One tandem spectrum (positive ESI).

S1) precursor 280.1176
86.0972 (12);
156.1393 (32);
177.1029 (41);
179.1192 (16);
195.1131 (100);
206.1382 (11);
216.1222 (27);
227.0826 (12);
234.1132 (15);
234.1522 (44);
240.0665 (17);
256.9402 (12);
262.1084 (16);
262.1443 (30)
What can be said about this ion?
Composition C14H18NO5+; not identified further. This scan alone may not settle the call. Much of the strong signal is not assigned to this ion. tR 623 s.

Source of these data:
Source given for the study: cereal vinegar sediment (food)
Instrument: Q Exactive HF-X
Preparation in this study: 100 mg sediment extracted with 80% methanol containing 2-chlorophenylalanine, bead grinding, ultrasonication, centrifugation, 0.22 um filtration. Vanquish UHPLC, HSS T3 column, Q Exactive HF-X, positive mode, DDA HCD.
Sample: extract: 80% methanol; material: cereal vinegar sediment; method: positive mode, HSS T3, Q Exactive HF-X
Dataset: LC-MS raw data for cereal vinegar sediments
Keywords: cereal vinegar sediment, LC-MS
Accession: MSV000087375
